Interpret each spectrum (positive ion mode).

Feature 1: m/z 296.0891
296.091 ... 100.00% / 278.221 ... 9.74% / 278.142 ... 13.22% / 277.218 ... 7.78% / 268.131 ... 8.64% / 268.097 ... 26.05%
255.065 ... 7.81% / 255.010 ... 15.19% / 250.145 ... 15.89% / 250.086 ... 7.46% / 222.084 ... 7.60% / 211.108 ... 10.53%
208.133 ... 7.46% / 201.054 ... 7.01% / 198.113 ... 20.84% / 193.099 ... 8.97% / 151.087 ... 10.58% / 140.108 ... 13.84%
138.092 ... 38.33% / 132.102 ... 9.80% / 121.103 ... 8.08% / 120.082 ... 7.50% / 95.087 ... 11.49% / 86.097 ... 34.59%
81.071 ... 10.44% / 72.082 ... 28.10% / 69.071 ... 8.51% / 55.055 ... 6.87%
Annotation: Composition C15H15NNaO4+; not identified further. This ion alone may not settle the call. RT 10.9 min.

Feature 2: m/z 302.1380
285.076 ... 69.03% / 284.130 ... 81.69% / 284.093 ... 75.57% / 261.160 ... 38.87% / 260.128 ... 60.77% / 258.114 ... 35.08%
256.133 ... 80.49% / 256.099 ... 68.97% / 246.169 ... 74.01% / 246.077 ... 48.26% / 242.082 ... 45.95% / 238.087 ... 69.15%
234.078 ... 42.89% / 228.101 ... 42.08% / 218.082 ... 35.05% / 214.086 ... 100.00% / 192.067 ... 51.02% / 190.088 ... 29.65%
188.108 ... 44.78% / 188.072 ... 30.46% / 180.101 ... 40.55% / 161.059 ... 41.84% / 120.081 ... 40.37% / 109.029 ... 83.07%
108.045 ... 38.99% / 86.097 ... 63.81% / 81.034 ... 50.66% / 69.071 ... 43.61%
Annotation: Mass differences fit C2H2O to 260.128, CH2O2 to 256.133, C4H8 to 246.077, C5H8 to 234.078. Low-mass fragments fit 120.081 C8H10N+, 109.029 C6H5O2+, 108.045 C6H6NO+, 86.097 C5H12N+, 81.034 C5H5O+, 69.071 C5H9+. Commonly read as 120.081 (phenylalanine immonium), 86.097 (leucine or isoleucine immonium), though other structures fit. RT 10.9 min.

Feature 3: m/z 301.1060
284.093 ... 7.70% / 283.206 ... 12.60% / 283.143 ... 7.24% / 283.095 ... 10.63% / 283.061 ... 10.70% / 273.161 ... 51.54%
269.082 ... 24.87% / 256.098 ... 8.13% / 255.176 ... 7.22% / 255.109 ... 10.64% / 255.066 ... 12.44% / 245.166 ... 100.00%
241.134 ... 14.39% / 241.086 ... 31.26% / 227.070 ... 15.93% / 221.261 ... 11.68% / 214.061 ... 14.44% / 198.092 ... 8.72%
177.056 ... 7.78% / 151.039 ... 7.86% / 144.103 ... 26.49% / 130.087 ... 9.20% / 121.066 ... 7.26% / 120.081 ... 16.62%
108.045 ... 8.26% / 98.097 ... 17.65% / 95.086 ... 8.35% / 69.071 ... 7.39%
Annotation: Mass differences fit CH4O to 269.082, C2H6O to 255.066, C2H4O2 to 241.086. Low-mass fragments fit 144.103 C7H14NO2+, 130.087 C6H12NO2+, 121.066 C8H9O+, 120.081 C8H10N+, 108.045 C6H6NO+, 98.097 C6H12N+, 95.086 C7H11+, 69.071 C5H9+. Commonly read as 120.081 (phenylalanine immonium), though other structures fit. RT 10.9 min.

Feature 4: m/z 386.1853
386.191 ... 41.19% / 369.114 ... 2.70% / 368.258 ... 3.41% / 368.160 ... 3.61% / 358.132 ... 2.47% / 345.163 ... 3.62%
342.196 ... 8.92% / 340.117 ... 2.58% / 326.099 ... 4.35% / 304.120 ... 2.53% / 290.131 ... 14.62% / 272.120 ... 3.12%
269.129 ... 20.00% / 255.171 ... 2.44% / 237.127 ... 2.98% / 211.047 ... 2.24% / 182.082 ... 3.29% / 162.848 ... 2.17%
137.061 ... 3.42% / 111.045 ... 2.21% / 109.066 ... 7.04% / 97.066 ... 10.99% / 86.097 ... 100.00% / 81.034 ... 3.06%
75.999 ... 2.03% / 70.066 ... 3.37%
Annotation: Low-mass fragments fit 109.066 C7H9O+, 97.066 C6H9O+, 86.097 C5H12N+. Commonly read as 86.097 (leucine or isoleucine immonium), though other structures fit. Tentative formulas, best first: C24H24N3O2+ 0.12. RT 10.9 min.

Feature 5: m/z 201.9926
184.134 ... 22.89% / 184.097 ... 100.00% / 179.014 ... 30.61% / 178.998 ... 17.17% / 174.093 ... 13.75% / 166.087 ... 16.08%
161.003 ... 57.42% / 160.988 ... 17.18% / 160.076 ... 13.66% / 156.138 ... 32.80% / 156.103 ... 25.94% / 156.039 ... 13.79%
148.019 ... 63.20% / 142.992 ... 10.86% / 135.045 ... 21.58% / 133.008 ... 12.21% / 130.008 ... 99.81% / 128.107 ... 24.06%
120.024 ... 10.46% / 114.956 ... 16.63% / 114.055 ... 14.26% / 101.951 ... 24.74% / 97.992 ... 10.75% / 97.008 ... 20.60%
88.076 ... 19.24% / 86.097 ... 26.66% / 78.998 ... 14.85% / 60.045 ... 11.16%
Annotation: Unknown. RT 10.9 min.

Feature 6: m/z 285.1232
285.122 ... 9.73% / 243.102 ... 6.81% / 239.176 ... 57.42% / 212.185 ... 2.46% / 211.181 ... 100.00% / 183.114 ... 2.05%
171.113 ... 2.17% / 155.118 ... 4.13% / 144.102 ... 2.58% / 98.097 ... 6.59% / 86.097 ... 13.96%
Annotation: Low-mass fragments fit 98.097 C6H12N+, 86.097 C5H12N+. RT 10.9 min.

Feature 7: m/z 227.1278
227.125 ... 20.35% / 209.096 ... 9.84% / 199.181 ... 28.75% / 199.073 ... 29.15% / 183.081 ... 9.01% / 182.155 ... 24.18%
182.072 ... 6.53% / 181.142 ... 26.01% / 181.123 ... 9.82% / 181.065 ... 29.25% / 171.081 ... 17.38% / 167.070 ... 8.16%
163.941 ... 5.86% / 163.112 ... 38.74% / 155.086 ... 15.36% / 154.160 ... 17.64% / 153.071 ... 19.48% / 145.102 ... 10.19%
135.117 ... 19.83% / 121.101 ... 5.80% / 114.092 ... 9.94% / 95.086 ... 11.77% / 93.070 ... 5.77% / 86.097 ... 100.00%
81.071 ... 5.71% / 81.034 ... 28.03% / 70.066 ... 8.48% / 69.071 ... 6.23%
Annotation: Mass differences fit CH2O2 + H2O to 163.112, C5H8O4 to 95.086. Low-mass fragments fit 163.112 C11H15O+, 135.117 C10H15+, 121.101 C9H13+, 95.086 C7H11+, 93.070 C7H9+, 86.097 C5H12N+, 81.071 C6H9+, 81.034 C5H5O+, 70.066 C4H8N+, 69.071 C5H9+. Commonly read as 86.097 (leucine or isoleucine immonium), though other structures fit. RT 10.9 min.

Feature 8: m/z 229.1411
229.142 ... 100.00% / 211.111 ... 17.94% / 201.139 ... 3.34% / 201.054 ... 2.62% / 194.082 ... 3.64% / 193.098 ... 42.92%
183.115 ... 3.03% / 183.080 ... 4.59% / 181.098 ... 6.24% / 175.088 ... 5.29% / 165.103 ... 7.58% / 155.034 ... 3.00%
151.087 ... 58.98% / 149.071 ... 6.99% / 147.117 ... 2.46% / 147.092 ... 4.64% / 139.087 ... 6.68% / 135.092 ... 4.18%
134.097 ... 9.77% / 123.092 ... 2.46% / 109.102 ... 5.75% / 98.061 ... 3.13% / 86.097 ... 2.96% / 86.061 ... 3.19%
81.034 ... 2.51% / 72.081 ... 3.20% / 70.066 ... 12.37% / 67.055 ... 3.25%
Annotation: Low-mass fragments fit 147.092 C9H11N2+, 135.092 C8H11N2+, 134.097 C9H12N+, 86.097 C5H12N+, 72.081 C4H10N+. RT 10.9 min.

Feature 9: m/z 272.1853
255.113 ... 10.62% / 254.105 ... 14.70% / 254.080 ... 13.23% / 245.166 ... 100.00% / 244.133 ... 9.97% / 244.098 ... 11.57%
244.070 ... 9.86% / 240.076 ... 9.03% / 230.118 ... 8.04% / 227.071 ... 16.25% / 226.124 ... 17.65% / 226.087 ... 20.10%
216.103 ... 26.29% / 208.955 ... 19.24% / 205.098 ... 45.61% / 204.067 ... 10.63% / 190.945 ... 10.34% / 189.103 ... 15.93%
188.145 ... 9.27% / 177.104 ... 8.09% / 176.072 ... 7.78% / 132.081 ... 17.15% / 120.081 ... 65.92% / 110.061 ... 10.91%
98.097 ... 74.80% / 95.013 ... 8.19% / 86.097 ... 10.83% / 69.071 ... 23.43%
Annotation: Tentative composition C14H26NO4+. RT 10.8 min.

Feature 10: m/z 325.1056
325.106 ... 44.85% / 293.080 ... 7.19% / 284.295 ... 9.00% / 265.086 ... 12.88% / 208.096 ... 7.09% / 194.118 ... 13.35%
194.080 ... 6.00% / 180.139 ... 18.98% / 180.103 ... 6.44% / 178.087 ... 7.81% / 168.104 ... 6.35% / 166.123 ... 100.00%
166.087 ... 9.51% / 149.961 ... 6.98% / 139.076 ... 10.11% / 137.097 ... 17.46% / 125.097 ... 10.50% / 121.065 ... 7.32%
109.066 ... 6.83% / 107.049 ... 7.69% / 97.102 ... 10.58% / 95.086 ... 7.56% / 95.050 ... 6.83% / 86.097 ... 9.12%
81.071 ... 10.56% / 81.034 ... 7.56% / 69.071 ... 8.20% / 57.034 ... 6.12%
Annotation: Mass differences fit C2H4O2 to 265.086. Low-mass fragments fit 166.123 C10H16NO+, 166.087 C9H12NO2+, 139.076 C8H11O2+, 137.097 C9H13O+, 125.097 C8H13O+, 121.065 C8H9O+, 109.066 C7H9O+, 107.049 C7H7O+, 95.086 C7H11+, 95.050 C6H7O+, 86.097 C5H12N+, 81.071 C6H9+, 81.034 C5H5O+, 57.034 C3H5O+. RT 10.9 min.

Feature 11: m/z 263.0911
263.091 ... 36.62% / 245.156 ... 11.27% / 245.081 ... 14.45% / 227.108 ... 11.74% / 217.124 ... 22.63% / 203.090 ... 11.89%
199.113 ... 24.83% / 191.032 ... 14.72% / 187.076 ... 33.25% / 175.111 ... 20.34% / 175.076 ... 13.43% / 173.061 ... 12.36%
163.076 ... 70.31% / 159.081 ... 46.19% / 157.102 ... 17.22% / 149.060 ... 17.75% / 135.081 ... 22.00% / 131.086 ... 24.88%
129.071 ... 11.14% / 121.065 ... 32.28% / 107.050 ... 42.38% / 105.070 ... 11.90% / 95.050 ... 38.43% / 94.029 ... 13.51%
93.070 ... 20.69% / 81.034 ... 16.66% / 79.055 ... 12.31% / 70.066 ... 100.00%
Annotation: Mass differences fit H2O to 245.081. Low-mass fragments fit 157.102 C12H13+, 135.081 C9H11O+, 131.086 C10H11+, 129.071 C10H9+, 121.065 C8H9O+, 107.050 C7H7O+, 105.070 C8H9+, 95.050 C6H7O+, 94.029 C5H4NO+, 93.070 C7H9+, 81.034 C5H5O+, 79.055 C6H7+, 70.066 C4H8N+. Commonly read as 70.066 (proline immonium), though other structures fit. RT 10.9 min.

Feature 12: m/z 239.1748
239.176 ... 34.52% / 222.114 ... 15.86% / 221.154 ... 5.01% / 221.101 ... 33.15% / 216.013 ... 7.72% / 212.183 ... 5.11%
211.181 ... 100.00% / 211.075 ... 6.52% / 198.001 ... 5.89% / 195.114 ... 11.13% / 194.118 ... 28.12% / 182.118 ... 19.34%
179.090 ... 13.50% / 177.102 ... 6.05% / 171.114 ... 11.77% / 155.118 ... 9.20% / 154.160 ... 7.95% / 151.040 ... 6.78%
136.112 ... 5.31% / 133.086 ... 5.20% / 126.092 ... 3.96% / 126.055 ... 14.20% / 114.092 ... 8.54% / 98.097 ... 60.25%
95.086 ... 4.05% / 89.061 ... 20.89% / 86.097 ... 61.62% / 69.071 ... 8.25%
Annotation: Mass differences fit CO to 211.181, C2H7N to 194.118, C5H8 to 171.114. Low-mass fragments fit 171.114 C8H15N2O2+, 155.118 C8H15N2O+, 154.160 C10H20N+, 136.112 C9H14N+, 126.055 C6H8NO2+, 114.092 C6H12NO+, 98.097 C6H12N+, 89.061 C4H9O2+, 86.097 C5H12N+. Commonly read as 89.061 (polyethylene glycol unit), 86.097 (leucine or isoleucine immonium), though other structures fit. Tentative formulas, best first: C13H23N2O2+ 0.43. RT 10.9 min.

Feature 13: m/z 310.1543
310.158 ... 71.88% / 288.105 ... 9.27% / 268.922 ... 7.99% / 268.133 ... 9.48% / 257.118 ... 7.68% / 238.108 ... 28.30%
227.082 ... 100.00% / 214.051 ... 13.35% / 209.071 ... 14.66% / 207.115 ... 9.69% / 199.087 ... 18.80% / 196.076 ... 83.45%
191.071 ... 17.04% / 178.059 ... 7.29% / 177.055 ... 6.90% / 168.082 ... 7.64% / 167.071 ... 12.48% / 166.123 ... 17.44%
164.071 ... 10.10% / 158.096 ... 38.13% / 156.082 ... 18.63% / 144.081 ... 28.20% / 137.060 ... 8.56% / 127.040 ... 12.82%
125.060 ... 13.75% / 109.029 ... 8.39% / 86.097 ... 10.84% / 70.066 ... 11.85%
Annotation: Low-mass fragments fit 166.123 C10H16NO+, 156.082 C11H10N+, 125.060 C7H9O2+, 109.029 C6H5O2+, 86.097 C5H12N+, 70.066 C4H8N+. RT 10.9 min.

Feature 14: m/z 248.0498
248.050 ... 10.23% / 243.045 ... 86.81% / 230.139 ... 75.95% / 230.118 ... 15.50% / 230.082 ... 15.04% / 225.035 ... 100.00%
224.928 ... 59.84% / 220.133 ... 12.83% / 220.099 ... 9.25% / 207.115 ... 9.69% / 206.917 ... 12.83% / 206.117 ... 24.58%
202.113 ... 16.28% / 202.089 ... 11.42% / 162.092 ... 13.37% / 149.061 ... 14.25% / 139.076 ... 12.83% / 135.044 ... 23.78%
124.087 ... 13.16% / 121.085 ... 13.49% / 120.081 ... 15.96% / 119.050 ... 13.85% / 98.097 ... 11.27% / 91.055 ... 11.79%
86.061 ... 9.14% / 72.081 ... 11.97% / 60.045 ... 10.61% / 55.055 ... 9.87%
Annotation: Low-mass fragments fit 91.055 C7H7+. RT 10.9 min.

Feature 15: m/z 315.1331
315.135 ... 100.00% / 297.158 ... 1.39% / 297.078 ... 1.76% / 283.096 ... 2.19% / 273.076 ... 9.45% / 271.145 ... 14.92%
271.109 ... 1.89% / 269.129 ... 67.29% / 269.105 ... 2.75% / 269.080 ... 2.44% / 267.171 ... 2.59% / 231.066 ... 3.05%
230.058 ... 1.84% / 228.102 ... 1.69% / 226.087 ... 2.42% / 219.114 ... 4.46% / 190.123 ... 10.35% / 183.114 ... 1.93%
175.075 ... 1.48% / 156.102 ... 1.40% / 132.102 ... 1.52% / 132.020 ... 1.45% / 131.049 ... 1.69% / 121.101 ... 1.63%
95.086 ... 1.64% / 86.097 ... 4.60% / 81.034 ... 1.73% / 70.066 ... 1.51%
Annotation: Tentative composition C17H19N2O4+. This ion alone may not settle the call. (p = 0.79). RT 10.9 min.
Annotated peaks: 86.097 = C5H12N+; 190.123 = C12H16NO+; 219.114 = C12H15N2O2+ loss of C5H4O2; 231.066 = C13H11O4+ loss of C4H8N2; 269.129 = C16H17N2O2+ loss of CH2O2; 271.145 = C16H19N2O2+ loss of CO2; 315.135 = precursor

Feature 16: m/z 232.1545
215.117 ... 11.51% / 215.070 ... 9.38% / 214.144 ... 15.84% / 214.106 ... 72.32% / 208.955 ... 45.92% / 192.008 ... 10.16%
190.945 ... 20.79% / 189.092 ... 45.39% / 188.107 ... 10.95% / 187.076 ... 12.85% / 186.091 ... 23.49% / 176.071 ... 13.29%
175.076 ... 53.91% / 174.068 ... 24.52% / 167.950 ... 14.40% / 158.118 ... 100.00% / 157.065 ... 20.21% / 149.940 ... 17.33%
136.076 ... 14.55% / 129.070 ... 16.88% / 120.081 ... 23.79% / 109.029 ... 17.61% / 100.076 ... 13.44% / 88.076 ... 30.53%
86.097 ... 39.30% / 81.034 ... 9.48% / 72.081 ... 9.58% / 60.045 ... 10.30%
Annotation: Tentative composition C11H22NO4+. The call may need more than this one scan. RT 10.9 min.

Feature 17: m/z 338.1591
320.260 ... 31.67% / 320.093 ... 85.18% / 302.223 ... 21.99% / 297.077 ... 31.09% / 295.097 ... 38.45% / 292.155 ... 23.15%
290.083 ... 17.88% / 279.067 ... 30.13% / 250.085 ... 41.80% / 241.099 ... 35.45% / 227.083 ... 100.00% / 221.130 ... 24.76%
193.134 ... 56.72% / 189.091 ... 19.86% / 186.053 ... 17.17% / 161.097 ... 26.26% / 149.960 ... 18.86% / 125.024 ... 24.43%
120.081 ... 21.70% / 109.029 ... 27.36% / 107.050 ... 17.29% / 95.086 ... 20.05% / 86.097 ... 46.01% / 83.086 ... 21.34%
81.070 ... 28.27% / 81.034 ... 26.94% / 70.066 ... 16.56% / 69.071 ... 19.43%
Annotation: Mass differences fit CH2O2 to 292.155. Low-mass fragments fit 125.024 C6H5O3+, 109.029 C6H5O2+, 107.050 C7H7O+, 95.086 C7H11+, 86.097 C5H12N+, 83.086 C6H11+, 81.070 C6H9+, 81.034 C5H5O+, 70.066 C4H8N+, 69.071 C5H9+. Commonly read as 86.097 (leucine or isoleucine immonium), 70.066 (proline immonium), though other structures fit. RT 10.9 min.

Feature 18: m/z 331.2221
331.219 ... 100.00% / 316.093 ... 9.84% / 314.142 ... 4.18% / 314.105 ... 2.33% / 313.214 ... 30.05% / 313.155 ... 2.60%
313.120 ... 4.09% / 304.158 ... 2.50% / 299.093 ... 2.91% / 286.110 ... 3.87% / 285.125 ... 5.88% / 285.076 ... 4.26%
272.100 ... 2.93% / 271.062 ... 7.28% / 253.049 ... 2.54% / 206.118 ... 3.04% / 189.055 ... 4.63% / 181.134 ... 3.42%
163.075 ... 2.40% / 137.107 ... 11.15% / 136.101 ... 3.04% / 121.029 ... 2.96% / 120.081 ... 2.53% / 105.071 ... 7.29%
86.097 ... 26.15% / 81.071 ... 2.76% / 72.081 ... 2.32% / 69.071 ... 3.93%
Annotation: Mass differences fit H2O to 313.214. Low-mass fragments fit 120.081 C8H10N+, 105.071 C8H9+, 86.097 C5H12N+, 81.071 C6H9+, 72.081 C4H10N+, 69.071 C5H9+. Commonly read as 86.097 (leucine or isoleucine immonium), though other structures fit. RT 10.9 min.

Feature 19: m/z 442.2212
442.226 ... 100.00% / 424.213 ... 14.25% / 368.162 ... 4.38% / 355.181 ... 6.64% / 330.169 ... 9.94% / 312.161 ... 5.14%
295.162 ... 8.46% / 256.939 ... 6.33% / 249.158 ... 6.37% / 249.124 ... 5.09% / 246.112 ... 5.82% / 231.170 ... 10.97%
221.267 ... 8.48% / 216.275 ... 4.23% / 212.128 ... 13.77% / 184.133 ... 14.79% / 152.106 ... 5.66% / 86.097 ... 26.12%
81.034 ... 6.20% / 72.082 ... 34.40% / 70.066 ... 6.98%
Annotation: Mass differences fit H2O to 424.213. Low-mass fragments fit 86.097 C5H12N+, 81.034 C5H5O+, 70.066 C4H8N+. Commonly read as 86.097 (leucine or isoleucine immonium), 70.066 (proline immonium), though other structures fit. RT 10.8 min.

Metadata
Source given for the study: cereal vinegar sediment (food)
Acquired on: Q Exactive HF-X
Method: positive mode, HSS T3, Q Exactive HF-X
Extract: 80% methanol
Material: cereal vinegar sediment
Data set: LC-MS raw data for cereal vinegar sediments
